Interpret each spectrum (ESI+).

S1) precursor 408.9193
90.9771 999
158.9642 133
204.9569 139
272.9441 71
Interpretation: Likely inorganic or metal-containing ion. Observed at 0.9 min.

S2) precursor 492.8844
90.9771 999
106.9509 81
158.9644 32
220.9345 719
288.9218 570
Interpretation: Likely inorganic or metal-containing ion. Observed at 0.9 min.

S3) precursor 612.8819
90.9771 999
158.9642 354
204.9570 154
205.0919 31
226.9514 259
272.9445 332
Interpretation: Likely inorganic or metal-containing ion. Observed at 0.9 min.

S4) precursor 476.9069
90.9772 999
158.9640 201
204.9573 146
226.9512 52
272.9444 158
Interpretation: Likely inorganic or metal-containing ion. Observed at 0.9 min.

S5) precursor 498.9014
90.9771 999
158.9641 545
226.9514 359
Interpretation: Reads as salt cluster ion (C7H3O10F6Na6+). Observed at 0.9 min.

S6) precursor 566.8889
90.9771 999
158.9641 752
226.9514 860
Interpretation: Likely inorganic or metal-containing ion. Observed at 0.9 min.

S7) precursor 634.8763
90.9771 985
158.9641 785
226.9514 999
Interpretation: Likely inorganic or metal-containing ion. Observed at 0.9 min.

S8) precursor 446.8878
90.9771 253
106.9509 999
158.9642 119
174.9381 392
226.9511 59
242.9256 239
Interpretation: Likely inorganic or metal-containing ion. Observed at 0.9 min.

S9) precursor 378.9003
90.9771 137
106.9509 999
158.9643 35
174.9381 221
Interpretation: Likely inorganic or metal-containing ion. Observed at 0.9 min.

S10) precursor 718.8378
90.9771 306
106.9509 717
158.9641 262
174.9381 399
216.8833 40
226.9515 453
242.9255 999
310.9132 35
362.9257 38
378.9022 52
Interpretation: Reads as salt cluster ion (C10H10O20Na10K+). Observed at 0.9 min.

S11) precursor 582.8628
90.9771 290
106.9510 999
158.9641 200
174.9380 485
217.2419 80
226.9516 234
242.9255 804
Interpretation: Likely inorganic or metal-containing ion. Observed at 0.9 min.

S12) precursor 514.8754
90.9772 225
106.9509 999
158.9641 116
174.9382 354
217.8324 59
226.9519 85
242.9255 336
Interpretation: Likely inorganic or metal-containing ion. Observed at 0.9 min.

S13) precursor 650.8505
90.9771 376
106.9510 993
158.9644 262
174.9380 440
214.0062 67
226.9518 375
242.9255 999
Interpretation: Likely inorganic or metal-containing ion. Observed at 0.9 min.

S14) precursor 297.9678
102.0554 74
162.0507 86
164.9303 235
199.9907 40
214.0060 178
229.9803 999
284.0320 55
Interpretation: Reads as salt cluster ion (C6H8NO6Na3K+). Observed at 0.9 min.

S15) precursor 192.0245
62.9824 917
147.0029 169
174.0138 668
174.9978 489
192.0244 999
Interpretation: Losses from the precursor: NH3 to 174.9978, H2O to 174.0138, CH3NO to 147.0029, C5H7NO3 to 62.9824. No confident formula. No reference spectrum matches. Observed at 0.9 min.

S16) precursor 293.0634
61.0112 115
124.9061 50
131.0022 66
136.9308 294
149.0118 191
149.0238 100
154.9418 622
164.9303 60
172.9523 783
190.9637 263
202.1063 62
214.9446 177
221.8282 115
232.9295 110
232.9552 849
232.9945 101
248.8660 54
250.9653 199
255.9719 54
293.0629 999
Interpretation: Likely inorganic or metal-containing ion. Observed at 0.9 min.

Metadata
Organism or sample type: Synechococcus sp. PCC 7502
MS platform: Q Exactive HF
Study design: A panel of cyanobacterial strains was grown and sampled as culture supernatant (solid-phase extracted) and as cell pellet extract for non-targeted LC-MS/MS metabolomics. The study supports a native metabolomics screen for chymotrypsin-binding protease inhibitors. Blanks, a medium control and a QC are included.
Method: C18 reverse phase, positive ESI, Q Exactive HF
Extract: methanol-water (4:1)
Material: cell pellet
Title: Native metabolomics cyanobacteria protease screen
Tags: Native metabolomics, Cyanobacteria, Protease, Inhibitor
